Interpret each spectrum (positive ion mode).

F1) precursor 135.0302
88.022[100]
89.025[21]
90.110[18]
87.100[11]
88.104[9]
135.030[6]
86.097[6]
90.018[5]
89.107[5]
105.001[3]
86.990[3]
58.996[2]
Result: [M+H]+ of C4H7NO2S, probably Thiazolidine-4-carboxylic acid, O=C(O)C1CSCN1. Likely class: Carboxylic acids and derivatives. What was isolated is the M+1 isotope of that ion. Confidence 0.80. Observed at 4.7 min. Energy setting: 30.

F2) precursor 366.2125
223.155[100] = C11H19N4O+
110.071[59] = C5H8N3+
251.150[58] = C12H19N4O2+
70.066[29] = C4H8N+
203.102[25] = C8H15N2O4+
116.071[21] = C5H10NO2+
86.097[18] = C5H12N+
229.154[17] = C11H21N2O3+
224.159[14]
138.066[14] = C6H8N3O+
136.076[11] = C8H10NO+
178.134[10] = C10H16N3+
126.055[10] = C6H8NO2+
130.065[10] = C9H8N+
72.081[8] = C4H10N+
115.087[8] = C5H11N2O+
132.102[7] = C6H14NO2+
252.154[7]
193.133[5] = C11H17N2O+
223.108[5] = C11H15N2O3+
156.077[5] = C6H10N3O2+
280.177[5] = C13H22N5O2+ loss of C4H6O2
206.129[5] = C11H16N3O+
139.072[5]
168.065[5] = C8H10NO3+
207.113[4] = C11H15N2O2+
141.066[4]
120.081[4]
Result: Likely formula C17H27N5O4 ([M+H]+, ion C17H28N5O4+). Likely class: Carboxylic acids and derivatives. Confidence 0.96. Observed at 4.7 min. Energy setting: 30.
Chance of each structure for C17H27N5O4 [M+H]+: CCC(C)C(NC(=O)C(N)Cc1cnc[nH]1)C(=O)N1CCCC1C(=O)O: 17% | CC(C)CC(NC(=O)C(N)Cc1cnc[nH]1)C(=O)N1CCCC1C(=O)O: 16% | other: 67%

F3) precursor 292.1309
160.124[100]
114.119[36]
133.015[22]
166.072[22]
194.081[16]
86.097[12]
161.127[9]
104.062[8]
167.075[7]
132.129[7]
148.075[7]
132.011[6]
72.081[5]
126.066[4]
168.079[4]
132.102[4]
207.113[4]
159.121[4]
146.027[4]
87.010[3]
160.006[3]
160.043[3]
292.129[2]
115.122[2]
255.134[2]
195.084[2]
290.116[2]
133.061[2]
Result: Fragments with one fitting formula: 86.097 C5H12N+, 72.081 C4H10N+. Observed at 4.8 min. Energy setting: 30.

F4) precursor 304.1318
215.085[100] = C9H15N2O2S+ loss of C3H7NO2
241.100[32] = C11H17N2O2S+ loss of CH5NO2
70.066[23] = C4H8N+
183.113[22] = C9H15N2O2+
122.027[13] = C3H8NO2S+
86.097[13] = C5H12N+
155.118[12] = C8H15N2O+
216.088[10]
132.102[10] = C6H14NO2+
180.102[10] = C10H14NO2+
213.105[7] = C10H17N2OS+ loss of C2H5NO3
304.132[6] = C12H22N3O4S+ (precursor)
242.104[4]
146.027[3]
156.065[3]
287.181[3]
112.087[2]
188.070[2]
124.076[2]
71.069[2]
184.116[2]
143.118[2]
240.172[2]
133.061[2]
127.123[2]
169.133[2]
100.022[2]
269.170[2]
Result: Likely formula C12H21N3O4S ([M+H]+, ion C12H22N3O4S+). Likely class: Carboxylic acids and derivatives. Confidence 0.80. Observed at 4.8 min. Energy setting: 30.
Chance of each structure for C12H21N3O4S [M+H]+: CC(C)CC1NC(=O)C(CSCC(N)C(=O)O)NC1=O (in silico): 11% | other: 89%

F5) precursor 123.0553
123.055[100] = C6H7N2O+ (precursor)
81.045[66] = C4H5N2+ loss of C2H2O
121.084[49]
95.061[36] = C5H7N2+ loss of CO
74.007[19]
104.058[9]
76.095[6]
96.045[6] = C5H6NO+ loss of HCN
76.022[4]
77.071[3]
76.002[3]
76.067[3]
82.049[3]
94.074[2]
96.064[2]
105.001[2]
68.050[1]
58.996[1]
92.058[1]
86.990[1]
75.010[1]
Result: [M+H]+ of C6H6N2O, probably 2-Acetylpyrazine, CC(=O)c1cnccn1. Likely class: Organooxygen compounds. This scan alone may not settle the call. Confidence 0.78. Observed at 4.9 min. Energy setting: 30.
Chance of each structure for C6H6N2O [M+H]+: 2-Acetylpyrazine, CC(=O)c1cnccn1: 78% | other: 22%

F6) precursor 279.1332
116.071[100] = C5H10NO2+
136.076[93] = C8H10NO+
70.066[41] = C4H8N+
279.133[18] = C14H19N2O4+ (precursor)
114.083[15]
156.077[13]
146.027[12]
110.072[10]
132.102[10] = C6H14NO2+
260.105[10]
86.097[10] = C5H12N+
146.108[8]
261.099[8]
137.079[8]
277.117[7]
158.082[6] = C7H12NO3+
115.086[6]
150.058[6]
117.074[6]
166.061[6]
122.071[6]
148.034[6]
114.055[5] = C5H8NO2+
100.022[5]
83.061[5] = C4H7N2+
160.079[5]
167.081[5] = C8H11N2O2+
235.118[4]
Result: Likely tyrosyl-proline, NC(Cc1ccc(O)cc1)C(=O)N1CCCC1C(=O)O or a close isomer (C14H18N2O4, [M+H]+). Likely class: Carboxylic acids and derivatives. Confidence 0.75. Observed at 4.9 min. Energy setting: 30.
Chance of each structure for C14H18N2O4 [M+H]+: tyrosyl-proline, NC(Cc1ccc(O)cc1)C(=O)N1CCCC1C(=O)O: 43% | NC(Cc1cccc(O)c1)C(=O)N1CCCC1C(=O)O (in silico): 3% | other: 54%

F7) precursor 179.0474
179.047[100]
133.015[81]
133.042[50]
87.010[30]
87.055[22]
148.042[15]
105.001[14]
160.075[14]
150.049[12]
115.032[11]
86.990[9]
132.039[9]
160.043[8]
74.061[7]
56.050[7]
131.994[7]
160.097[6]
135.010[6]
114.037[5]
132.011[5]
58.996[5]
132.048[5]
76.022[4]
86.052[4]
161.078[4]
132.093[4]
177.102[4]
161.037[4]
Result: Precursor loses CH2O2 to 133.042, CH2O2 + H2O to 115.032. Fragments with one fitting formula: 87.055 C3H7N2O+, 74.061 C3H8NO+. Observed at 4.9 min. Energy setting: 30.

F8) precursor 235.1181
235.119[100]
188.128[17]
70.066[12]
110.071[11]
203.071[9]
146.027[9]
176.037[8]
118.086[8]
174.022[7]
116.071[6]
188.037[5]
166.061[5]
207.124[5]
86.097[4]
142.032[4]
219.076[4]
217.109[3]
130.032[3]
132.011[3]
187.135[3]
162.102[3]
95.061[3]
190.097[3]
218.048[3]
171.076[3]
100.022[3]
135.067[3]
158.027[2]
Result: Ion formula probably C11H15N4O2+. Observed at 4.9 min. Energy setting: 30.

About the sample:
Organism: Mus musculus gut microbiota
Acquired on: Thermo Q Exactive Orbitrap
Time: 24 h
Dose: 4 g/L
Treatment: 13C-inulin
Material: culture medium of fecal microbiota
Method: HILIC positive mode
Run details: matrix: Media
Data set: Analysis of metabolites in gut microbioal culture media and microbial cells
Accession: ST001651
